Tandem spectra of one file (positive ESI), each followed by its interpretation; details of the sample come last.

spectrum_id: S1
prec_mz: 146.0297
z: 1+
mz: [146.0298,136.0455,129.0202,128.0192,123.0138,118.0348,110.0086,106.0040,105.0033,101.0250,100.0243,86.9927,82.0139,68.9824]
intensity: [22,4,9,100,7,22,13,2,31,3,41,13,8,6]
Likely magnesium adduct ion: MgC3H8NO4+. (p = 0.95). It comes off at 0.2 min.

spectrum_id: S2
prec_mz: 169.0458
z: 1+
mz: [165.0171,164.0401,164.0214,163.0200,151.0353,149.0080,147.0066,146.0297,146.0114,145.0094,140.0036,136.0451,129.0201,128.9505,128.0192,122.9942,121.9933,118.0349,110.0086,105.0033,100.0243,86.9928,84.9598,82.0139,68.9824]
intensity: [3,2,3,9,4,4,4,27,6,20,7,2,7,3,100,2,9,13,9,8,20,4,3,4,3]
Likely magnesium adduct ion: MgC5H9N2O3+. (p = 0.93). It comes off at 0.3 min.

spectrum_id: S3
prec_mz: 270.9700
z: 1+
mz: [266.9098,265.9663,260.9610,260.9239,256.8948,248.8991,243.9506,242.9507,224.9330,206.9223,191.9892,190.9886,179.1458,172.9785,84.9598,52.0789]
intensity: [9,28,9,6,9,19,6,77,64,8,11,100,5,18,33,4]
Reads as inorganic or metal-containing ion. (p = 0.65). It comes off at 0.3 min.

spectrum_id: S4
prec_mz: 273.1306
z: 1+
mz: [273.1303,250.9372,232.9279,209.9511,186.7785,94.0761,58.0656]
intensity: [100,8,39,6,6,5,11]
Reads as inorganic or metal-containing ion. This scan alone may not settle the call. (p = 0.78). It comes off at 2.3 min.

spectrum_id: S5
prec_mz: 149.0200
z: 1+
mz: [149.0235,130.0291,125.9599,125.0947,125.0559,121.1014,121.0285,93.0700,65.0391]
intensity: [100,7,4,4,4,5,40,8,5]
No annotation. It comes off at 4.5 min.

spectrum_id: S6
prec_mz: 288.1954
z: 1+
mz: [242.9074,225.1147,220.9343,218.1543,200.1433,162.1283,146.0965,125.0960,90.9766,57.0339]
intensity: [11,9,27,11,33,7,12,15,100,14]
Best ion formula, uncertain: C18H26NO2+. This ion alone may not settle the call. Some main peaks are unassigned, so the spectrum may be mixed. It comes off at 5.6 min.

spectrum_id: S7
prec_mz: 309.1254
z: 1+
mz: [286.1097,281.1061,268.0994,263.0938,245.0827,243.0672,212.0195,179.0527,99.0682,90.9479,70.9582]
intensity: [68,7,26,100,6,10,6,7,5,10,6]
Likely iron adduct ion: FeC14H25N2O2+. (p = 0.58). It comes off at 5.9 min.

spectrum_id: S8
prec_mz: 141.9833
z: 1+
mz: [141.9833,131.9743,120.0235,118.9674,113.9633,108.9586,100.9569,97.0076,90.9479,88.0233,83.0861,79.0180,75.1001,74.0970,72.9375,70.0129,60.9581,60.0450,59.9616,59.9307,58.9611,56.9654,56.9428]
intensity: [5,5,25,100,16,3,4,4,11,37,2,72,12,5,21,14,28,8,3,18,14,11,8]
No annotation. It comes off at 6.0 min.

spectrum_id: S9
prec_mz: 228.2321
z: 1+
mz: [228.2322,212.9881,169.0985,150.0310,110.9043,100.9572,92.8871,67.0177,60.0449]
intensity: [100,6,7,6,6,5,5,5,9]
Best ion formula, uncertain: C14H30NO+. It comes off at 6.7 min.

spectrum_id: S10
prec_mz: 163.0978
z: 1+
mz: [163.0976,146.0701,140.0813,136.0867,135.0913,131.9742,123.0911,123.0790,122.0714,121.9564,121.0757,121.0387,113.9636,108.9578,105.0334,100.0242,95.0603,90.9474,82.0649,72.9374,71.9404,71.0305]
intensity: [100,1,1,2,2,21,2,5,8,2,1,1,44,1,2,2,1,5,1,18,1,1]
Best ion formula, uncertain: C8H11N4+. The call may need more than this one scan. It comes off at 8.4 min.

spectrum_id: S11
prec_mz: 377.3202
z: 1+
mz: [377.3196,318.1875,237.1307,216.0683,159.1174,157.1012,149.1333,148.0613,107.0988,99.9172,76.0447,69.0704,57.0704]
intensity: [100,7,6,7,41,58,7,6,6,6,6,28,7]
Best ion formula, uncertain: C28H41+. (p = 0.79). It comes off at 9.8 min.
Peaks:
- 57.0704 = C4H9+
- 69.0704 = C5H9+
- 149.1333 = C11H17+
- 157.1012 = C12H13+
- 159.1174 = C12H15+
- 377.3196 = C28H41+ precursor
Ranked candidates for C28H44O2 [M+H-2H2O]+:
- 5% CC(C)C(C)C=CC(C)C1CCC2C3=CC=C4CC(O)C(O)CC4(C)C3CCC21C
- 5% CC1=C(C=CC2=CCCC3(C)C2CCC3C(C)C=CC(C)C(C)C)CC(O)CC1O
- 90% something else

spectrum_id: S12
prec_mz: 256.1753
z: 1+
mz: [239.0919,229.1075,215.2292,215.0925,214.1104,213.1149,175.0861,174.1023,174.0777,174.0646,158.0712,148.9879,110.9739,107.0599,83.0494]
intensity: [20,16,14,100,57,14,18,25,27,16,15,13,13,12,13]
Unknown. It comes off at 11.7 min.

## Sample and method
Source given for the study: C57BL/6N
Instrument: Q Exactive
Preparation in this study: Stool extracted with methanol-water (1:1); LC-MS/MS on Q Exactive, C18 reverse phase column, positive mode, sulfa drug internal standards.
Sample: latitude and longitude as deposited: 42.06 N, 87.67 W; time: pre sleep deprivation; material: drinking water; extract: methanol-water (1:1); method: C18 reverse phase, positive mode, Q Exactive
Data set: ONR Primary - Stool
Repository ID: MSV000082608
